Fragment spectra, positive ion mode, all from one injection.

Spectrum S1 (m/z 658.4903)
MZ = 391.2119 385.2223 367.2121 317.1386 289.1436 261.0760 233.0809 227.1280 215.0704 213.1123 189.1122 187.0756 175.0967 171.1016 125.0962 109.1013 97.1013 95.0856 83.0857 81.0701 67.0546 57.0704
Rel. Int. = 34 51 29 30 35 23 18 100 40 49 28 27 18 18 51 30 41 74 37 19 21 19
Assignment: Tentative composition C36H68NO9+. RT = 7.4 min.
Peak assignments: 57.0704 C4H9+; 67.0546 C5H7+; 81.0701 C6H9+; 83.0857 C6H11+; 95.0856 C7H11+; 97.1013 C7H13+; 109.1013 C8H13+; 125.0962 C8H13O+; 171.1016 C9H15O3+; 175.0967 C8H15O4+; 187.0756 C12H11O2+; 189.1122 C9H17O4+; 213.1123 C11H17O4+; 215.0704 C13H11O3+; 227.1280 C12H19O4+; 233.0809 C13H13O4+; 261.0760 C14H13O5+; 289.1436 C17H21O4+; 317.1386 C18H21O5+; 385.2223 C20H33O7+

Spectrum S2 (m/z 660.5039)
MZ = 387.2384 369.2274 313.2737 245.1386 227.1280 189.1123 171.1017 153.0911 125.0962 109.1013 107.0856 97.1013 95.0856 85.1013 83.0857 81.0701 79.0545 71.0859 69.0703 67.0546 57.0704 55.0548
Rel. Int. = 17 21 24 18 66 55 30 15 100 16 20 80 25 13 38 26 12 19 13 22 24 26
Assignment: Tentative composition C36H70NO9+. RT = 7.3 min.
Peak assignments: 55.0548 C4H7+; 57.0704 C4H9+; 67.0546 C5H7+; 69.0703 C5H9+; 71.0859 C5H11+; 79.0545 C6H7+; 81.0701 C6H9+; 83.0857 C6H11+; 85.1013 C6H13+; 95.0856 C7H11+; 97.1013 C7H13+; 107.0856 C8H11+; 109.1013 C8H13+; 125.0962 C8H13O+; 153.0911 C9H13O2+; 171.1017 C9H15O3+; 189.1123 C9H17O4+; 227.1280 C12H19O4+; 245.1386 C12H21O5+; 313.2737 C19H37O3+; 387.2384 C20H35O7+

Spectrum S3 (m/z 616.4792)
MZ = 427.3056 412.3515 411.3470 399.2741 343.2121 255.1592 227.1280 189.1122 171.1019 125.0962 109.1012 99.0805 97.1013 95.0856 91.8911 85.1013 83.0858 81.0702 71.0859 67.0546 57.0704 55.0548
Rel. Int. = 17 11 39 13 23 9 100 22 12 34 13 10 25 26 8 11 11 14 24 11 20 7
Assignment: Tentative composition C34H66NO8+. RT = 7.6 min.
Peak assignments: 55.0548 C4H7+; 57.0704 C4H9+; 67.0546 C5H7+; 71.0859 C5H11+; 81.0702 C6H9+; 83.0858 C6H11+; 85.1013 C6H13+; 95.0856 C7H11+; 97.1013 C7H13+; 99.0805 C6H11O+; 109.1012 C8H13+; 125.0962 C8H13O+; 171.1019 C9H15O3+; 189.1122 C9H17O4+; 227.1280 C12H19O4+; 255.1592 C14H23O4+; 343.2121 C18H31O6+; 399.2741 C22H39O6+; 411.3470 C25H47O4+; 427.3056 C24H43O6+

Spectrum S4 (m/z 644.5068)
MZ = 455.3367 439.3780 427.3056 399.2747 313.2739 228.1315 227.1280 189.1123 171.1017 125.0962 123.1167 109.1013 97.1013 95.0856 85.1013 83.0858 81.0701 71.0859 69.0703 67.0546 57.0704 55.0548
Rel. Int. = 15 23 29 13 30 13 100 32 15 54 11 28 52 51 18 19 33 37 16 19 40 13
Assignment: Fragments with one fitting formula: 171.1017 C9H15O3+, 125.0962 C8H13O+, 123.1167 C9H15+, 109.1013 C8H13+, 97.1013 C7H13+, 95.0856 C7H11+, 85.1013 C6H13+, 83.0858 C6H11+, 81.0701 C6H9+, 71.0859 C5H11+, 69.0703 C5H9+, 67.0546 C5H7+. No confident formula. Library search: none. RT = 8.0 min

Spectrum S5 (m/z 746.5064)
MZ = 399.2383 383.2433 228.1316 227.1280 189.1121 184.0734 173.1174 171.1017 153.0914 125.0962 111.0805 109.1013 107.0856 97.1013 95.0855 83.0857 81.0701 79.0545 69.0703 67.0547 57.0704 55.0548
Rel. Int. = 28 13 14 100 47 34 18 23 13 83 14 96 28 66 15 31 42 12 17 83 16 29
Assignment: Fragments with one fitting formula: 173.1174 C9H17O3+, 171.1017 C9H15O3+, 153.0914 C9H13O2+, 125.0962 C8H13O+, 111.0805 C7H11O+, 109.1013 C8H13+, 107.0856 C8H11+, 97.1013 C7H13+, 95.0855 C7H11+, 83.0857 C6H11+, 81.0701 C6H9+, 79.0545 C6H7+, 69.0703 C5H9+, 67.0547 C5H7+. Formula candidates: C39H72NO12+, score 0.43. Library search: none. RT = 7.1 min

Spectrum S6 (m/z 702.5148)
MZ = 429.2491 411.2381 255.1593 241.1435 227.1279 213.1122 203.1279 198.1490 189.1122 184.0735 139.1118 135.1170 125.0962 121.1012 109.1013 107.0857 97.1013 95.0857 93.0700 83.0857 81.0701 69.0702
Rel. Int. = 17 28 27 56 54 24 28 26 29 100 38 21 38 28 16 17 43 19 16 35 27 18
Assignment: Fragments with one fitting formula: 139.1118 C9H15O+, 135.1170 C10H15+, 125.0962 C8H13O+, 121.1012 C9H13+, 109.1013 C8H13+, 107.0857 C8H11+, 97.1013 C7H13+, 95.0857 C7H11+, 93.0700 C7H9+, 83.0857 C6H11+, 81.0701 C6H9+, 69.0702 C5H9+. No confident formula. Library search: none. RT = 7.3 min

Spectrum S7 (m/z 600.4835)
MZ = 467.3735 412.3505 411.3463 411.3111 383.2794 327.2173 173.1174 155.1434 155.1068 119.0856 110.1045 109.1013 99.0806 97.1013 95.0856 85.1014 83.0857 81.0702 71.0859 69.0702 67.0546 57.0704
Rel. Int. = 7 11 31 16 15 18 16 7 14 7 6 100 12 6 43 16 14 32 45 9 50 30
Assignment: Tentative composition C34H66NO7+. RT = 7.9 min.
Peak assignments: 57.0704 C4H9+; 67.0546 C5H7+; 69.0702 C5H9+; 71.0859 C5H11+; 81.0702 C6H9+; 83.0857 C6H11+; 85.1014 C6H13+; 95.0856 C7H11+; 97.1013 C7H13+; 99.0806 C6H11O+; 109.1013 C8H13+; 119.0856 C9H11+; 155.1068 C9H15O2+; 155.1434 C10H19O+; 173.1174 C9H17O3+; 327.2173 C18H31O5+; 383.2794 C22H39O5+; 411.3111 C24H43O5+; 411.3463 C25H47O4+; 467.3735 C28H51O5+

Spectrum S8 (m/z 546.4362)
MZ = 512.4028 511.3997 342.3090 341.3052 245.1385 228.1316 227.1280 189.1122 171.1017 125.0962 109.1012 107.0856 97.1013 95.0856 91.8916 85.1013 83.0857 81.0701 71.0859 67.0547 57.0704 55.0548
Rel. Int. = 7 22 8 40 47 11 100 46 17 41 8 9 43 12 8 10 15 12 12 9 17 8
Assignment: Ion C30H60NO7+, likely [M+NH4]+ of C30H56O7; structure open. Class: Glycerolipids. (p = 0.99). RT = 7.3 min.
Peak assignments: 55.0548 C4H7+; 57.0704 C4H9+; 67.0547 C5H7+; 71.0859 C5H11+; 81.0701 C6H9+; 83.0857 C6H11+; 85.1013 C6H13+; 95.0856 C7H11+; 97.1013 C7H13+; 107.0856 C8H11+; 109.1012 C8H13+; 125.0962 C8H13O+; 171.1017 C9H15O3+; 189.1122 C9H17O4+; 227.1280 C12H19O4+; 245.1385 C12H21O5+; 341.3052 C21H41O3+; 511.3997 C30H55O6+ (H2O + NH3 lost)

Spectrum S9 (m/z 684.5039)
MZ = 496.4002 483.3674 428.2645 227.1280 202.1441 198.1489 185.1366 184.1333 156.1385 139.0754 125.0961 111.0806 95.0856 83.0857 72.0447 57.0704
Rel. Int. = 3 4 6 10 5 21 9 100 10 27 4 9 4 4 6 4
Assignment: Fragments with one fitting formula: 156.1385 C9H18NO+, 139.0754 C8H11O2+, 111.0806 C7H11O+, 72.0447 C3H6NO+. Formula candidates: C38H70NO9+, score 0.36. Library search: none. RT = 7.2 min

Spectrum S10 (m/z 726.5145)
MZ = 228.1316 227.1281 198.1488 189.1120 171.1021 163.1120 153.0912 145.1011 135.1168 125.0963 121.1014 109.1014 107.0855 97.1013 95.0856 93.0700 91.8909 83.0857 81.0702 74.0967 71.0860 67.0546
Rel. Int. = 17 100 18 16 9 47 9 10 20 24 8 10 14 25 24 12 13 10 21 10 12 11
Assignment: Ion C40H72NO10+, likely [M+NH4]+ of C40H68O10; structure open. (p = 0.77). RT = 7.4 min.
Peak assignments: 67.0546 C5H7+; 71.0860 C5H11+; 81.0702 C6H9+; 83.0857 C6H11+; 93.0700 C7H9+; 95.0856 C7H11+; 97.1013 C7H13+; 107.0855 C8H11+; 109.1014 C8H13+; 121.1014 C9H13+; 125.0963 C8H13O+; 135.1168 C10H15+; 145.1011 C11H13+; 153.0912 C9H13O2+; 163.1120 C11H15O+; 171.1021 C9H15O3+; 189.1120 C9H17O4+; 198.1488 C11H20NO2+; 227.1281 C12H19O4+

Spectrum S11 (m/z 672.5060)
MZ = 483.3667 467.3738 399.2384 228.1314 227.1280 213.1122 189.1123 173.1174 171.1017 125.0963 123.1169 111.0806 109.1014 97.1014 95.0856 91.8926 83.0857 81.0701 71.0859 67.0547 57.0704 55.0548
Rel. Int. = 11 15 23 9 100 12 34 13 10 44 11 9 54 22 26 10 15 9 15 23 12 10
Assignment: Tentative composition C37H70NO9+. RT = 7.4 min.
Peak assignments: 55.0548 C4H7+; 57.0704 C4H9+; 67.0547 C5H7+; 71.0859 C5H11+; 81.0701 C6H9+; 83.0857 C6H11+; 95.0856 C7H11+; 97.1014 C7H13+; 109.1014 C8H13+; 111.0806 C7H11O+; 123.1169 C9H15+; 125.0963 C8H13O+; 171.1017 C9H15O3+; 173.1174 C9H17O3+; 189.1123 C9H17O4+; 213.1122 C11H17O4+; 227.1280 C12H19O4+; 399.2384 C21H35O7+; 467.3738 C28H51O5+

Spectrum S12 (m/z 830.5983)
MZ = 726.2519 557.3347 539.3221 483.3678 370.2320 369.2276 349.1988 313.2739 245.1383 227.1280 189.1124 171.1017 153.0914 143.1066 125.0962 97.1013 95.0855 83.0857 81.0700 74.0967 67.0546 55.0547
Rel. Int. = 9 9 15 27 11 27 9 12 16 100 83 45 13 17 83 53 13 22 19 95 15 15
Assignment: Tentative composition C45H84NO12+. (p = 0.56). RT = 7.5 min.
Peak assignments: 55.0547 C4H7+; 67.0546 C5H7+; 81.0700 C6H9+; 83.0857 C6H11+; 95.0855 C7H11+; 97.1013 C7H13+; 125.0962 C8H13O+; 143.1066 C8H15O2+; 153.0914 C9H13O2+; 171.1017 C9H15O3+; 189.1124 C9H17O4+; 227.1280 C12H19O4+; 245.1383 C12H21O5+; 313.2739 C19H37O3+; 369.2276 C20H33O6+; 483.3678 C28H51O6+

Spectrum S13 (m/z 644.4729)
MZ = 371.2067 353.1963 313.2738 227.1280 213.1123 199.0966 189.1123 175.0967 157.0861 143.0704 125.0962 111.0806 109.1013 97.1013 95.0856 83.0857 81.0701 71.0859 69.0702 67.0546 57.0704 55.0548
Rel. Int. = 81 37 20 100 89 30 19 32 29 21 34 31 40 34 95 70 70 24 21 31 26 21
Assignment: Tentative composition C35H66NO9+. RT = 7.3 min.
Peak assignments: 55.0548 C4H7+; 57.0704 C4H9+; 67.0546 C5H7+; 69.0702 C5H9+; 71.0859 C5H11+; 81.0701 C6H9+; 83.0857 C6H11+; 95.0856 C7H11+; 97.1013 C7H13+; 109.1013 C8H13+; 111.0806 C7H11O+; 125.0962 C8H13O+; 143.0704 C7H11O3+; 157.0861 C8H13O3+; 175.0967 C8H15O4+; 189.1123 C9H17O4+; 199.0966 C10H15O4+; 213.1123 C11H17O4+; 227.1280 C12H19O4+; 313.2738 C19H37O3+; 353.1963 C19H29O6+; 371.2067 C19H31O7+

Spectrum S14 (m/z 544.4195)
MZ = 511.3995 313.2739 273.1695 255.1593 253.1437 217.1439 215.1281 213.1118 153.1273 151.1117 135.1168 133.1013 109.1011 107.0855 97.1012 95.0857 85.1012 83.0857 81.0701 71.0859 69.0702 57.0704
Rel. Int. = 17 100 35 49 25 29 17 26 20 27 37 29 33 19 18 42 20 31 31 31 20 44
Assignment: Tentative composition C30H58NO7+. A better scan would help confirm this. (p = 0.73). RT = 7.1 min.
Peak assignments: 57.0704 C4H9+; 69.0702 C5H9+; 71.0859 C5H11+; 81.0701 C6H9+; 83.0857 C6H11+; 85.1012 C6H13+; 95.0857 C7H11+; 97.1012 C7H13+; 107.0855 C8H11+; 109.1011 C8H13+; 133.1013 C10H13+; 135.1168 C10H15+; 151.1117 C10H15O+; 153.1273 C10H17O+; 213.1118 C11H17O4+; 215.1281 C11H19O4+; 217.1439 C11H21O4+; 253.1437 C14H21O4+; 255.1593 C14H23O4+; 273.1695 C14H25O5+; 313.2739 C19H37O3+

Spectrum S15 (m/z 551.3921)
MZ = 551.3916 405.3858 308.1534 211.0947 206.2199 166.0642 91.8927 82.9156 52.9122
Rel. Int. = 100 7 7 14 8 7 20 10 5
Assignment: Ion formula C30H56NaO7+; adduct and structure open. This ion alone may not settle the call. RT = 7.3 min

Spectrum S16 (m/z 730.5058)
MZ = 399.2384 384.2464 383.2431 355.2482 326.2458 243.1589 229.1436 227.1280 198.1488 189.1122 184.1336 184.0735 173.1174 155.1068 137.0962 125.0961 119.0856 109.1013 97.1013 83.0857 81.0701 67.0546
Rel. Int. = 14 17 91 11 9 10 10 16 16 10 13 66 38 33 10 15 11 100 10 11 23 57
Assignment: Fragments with one fitting formula: 173.1174 C9H17O3+, 155.1068 C9H15O2+, 137.0962 C9H13O+, 125.0961 C8H13O+, 119.0856 C9H11+, 109.1013 C8H13+, 97.1013 C7H13+, 83.0857 C6H11+, 81.0701 C6H9+, 67.0546 C5H7+. No confident formula. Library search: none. RT = 7.3 min

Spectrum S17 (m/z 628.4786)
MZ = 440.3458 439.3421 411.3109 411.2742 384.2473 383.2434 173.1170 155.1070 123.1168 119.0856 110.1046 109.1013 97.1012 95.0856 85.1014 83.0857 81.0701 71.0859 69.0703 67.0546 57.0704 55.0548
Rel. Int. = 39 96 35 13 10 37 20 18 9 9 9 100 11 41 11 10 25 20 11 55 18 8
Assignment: Tentative composition C35H66NO8+. RT = 7.4 min.
Peak assignments: 55.0548 C4H7+; 57.0704 C4H9+; 67.0546 C5H7+; 69.0703 C5H9+; 71.0859 C5H11+; 81.0701 C6H9+; 83.0857 C6H11+; 85.1014 C6H13+; 95.0856 C7H11+; 97.1012 C7H13+; 109.1013 C8H13+; 119.0856 C9H11+; 123.1168 C9H15+; 155.1070 C9H15O2+; 173.1170 C9H17O3+; 383.2434 C21H35O6+; 411.2742 C23H39O6+; 411.3109 C24H43O5+; 439.3421 C26H47O5+

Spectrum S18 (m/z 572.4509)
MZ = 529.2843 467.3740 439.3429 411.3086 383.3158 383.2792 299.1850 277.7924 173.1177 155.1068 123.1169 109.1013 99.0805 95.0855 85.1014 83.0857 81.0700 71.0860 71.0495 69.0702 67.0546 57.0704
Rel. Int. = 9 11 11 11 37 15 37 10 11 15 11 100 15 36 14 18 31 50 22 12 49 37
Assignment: Tentative composition C32H62NO7+. RT = 7.7 min.
Peak assignments: 57.0704 C4H9+; 67.0546 C5H7+; 69.0702 C5H9+; 71.0495 C4H7O+; 71.0860 C5H11+; 81.0700 C6H9+; 83.0857 C6H11+; 85.1014 C6H13+; 95.0855 C7H11+; 99.0805 C6H11O+; 109.1013 C8H13+; 123.1169 C9H15+; 155.1068 C9H15O2+; 173.1177 C9H17O3+; 299.1850 C16H27O5+; 383.2792 C22H39O5+; 383.3158 C23H43O4+; 439.3429 C26H47O5+; 467.3740 C28H51O5+

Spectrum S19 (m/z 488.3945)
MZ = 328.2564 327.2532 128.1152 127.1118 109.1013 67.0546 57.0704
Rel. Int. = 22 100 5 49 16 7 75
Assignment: Tentative composition C27H54NO6+. RT = 7.6 min.
Peak assignments: 57.0704 C4H9+; 67.0546 C5H7+; 109.1013 C8H13+; 127.1118 C8H15O+; 327.2532 C19H35O4+

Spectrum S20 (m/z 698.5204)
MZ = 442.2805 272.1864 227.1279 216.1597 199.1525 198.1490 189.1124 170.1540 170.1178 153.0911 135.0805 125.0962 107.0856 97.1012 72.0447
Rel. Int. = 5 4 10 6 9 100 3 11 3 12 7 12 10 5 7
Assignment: Tentative composition C39H72NO9+. This ion alone may not settle the call. (p = 0.64). RT = 7.4 min.
Peak assignments: 72.0447 C3H6NO+; 97.1012 C7H13+; 107.0856 C8H11+; 125.0962 C8H13O+; 135.0805 C9H11O+; 153.0911 C9H13O2+; 170.1540 C10H20NO+; 198.1490 C11H20NO2+; 216.1597 C11H22NO3+; 227.1279 C12H19O4+; 442.2805 C23H40NO7+

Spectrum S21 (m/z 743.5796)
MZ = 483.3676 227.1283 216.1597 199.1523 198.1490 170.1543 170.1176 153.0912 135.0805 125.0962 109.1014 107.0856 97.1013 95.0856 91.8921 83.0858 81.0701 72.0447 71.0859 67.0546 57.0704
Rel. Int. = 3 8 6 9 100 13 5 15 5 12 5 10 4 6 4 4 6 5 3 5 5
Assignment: Fragments with one fitting formula: 170.1543 C10H20NO+, 153.0912 C9H13O2+, 125.0962 C8H13O+, 107.0856 C8H11+, 95.0856 C7H11+, 81.0701 C6H9+, 72.0447 C3H6NO+, 67.0546 C5H7+. Formula candidates: C41H79N2O9+, score 0.32. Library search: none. RT = 7.4 min

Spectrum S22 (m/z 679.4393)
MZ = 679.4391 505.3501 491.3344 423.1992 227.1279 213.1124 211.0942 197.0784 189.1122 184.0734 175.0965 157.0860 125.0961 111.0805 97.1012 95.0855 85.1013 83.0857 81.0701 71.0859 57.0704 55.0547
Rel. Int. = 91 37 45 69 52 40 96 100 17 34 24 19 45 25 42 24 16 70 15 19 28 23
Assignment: Fragments with one fitting formula: 157.0860 C8H13O3+, 125.0961 C8H13O+, 111.0805 C7H11O+, 97.1012 C7H13+, 95.0855 C7H11+, 85.1013 C6H13+, 83.0857 C6H11+, 81.0701 C6H9+, 71.0859 C5H11+, 57.0704 C4H9+, 55.0547 C4H7+. Formula candidates: C36H64NaO10+, score 0.33. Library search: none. RT = 7.1 min

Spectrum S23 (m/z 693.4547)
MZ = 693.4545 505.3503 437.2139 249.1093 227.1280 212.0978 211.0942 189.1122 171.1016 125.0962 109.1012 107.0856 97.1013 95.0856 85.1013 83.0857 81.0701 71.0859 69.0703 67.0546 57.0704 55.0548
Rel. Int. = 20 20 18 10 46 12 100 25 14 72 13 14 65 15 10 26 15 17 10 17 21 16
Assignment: Tentative composition C37H66NaO10+. RT = 7.2 min.
Peak assignments: 55.0548 C4H7+; 57.0704 C4H9+; 67.0546 C5H7+; 69.0703 C5H9+; 71.0859 C5H11+; 81.0701 C6H9+; 83.0857 C6H11+; 85.1013 C6H13+; 95.0856 C7H11+; 97.1013 C7H13+; 107.0856 C8H11+; 109.1012 C8H13+; 125.0962 C8H13O+; 171.1016 C9H15O3+; 189.1122 C9H17O4+; 211.0942 C9H16NaO4+; 227.1280 C12H19O4+; 249.1093 C12H18NaO4+; 437.2139 C21H34NaO8+; 505.3503 C28H50NaO6+; 693.4545 C37H66NaO10+ (precursor)

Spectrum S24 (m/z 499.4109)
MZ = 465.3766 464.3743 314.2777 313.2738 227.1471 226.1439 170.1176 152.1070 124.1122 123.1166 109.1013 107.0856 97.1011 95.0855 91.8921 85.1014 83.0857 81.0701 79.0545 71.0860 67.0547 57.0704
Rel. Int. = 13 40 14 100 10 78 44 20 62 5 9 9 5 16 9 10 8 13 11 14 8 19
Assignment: Tentative composition C28H55N2O5+. (p = 0.51). RT = 7.1 min.
Peak assignments: 57.0704 C4H9+; 67.0547 C5H7+; 71.0860 C5H11+; 79.0545 C6H7+; 81.0701 C6H9+; 83.0857 C6H11+; 85.1014 C6H13+; 95.0855 C7H11+; 97.1011 C7H13+; 107.0856 C8H11+; 109.1013 C8H13+; 123.1166 C9H15+; 124.1122 C8H14N+; 152.1070 C9H14NO+; 170.1176 C9H16NO2+; 226.1439 C12H20NO3+; 313.2738 C19H37O3+; 464.3743 C28H50NO4+ (H2O + NH3 lost)

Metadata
Species: Homo sapiens
MS platform: Q Exactive
Sample metadata: material: human milk
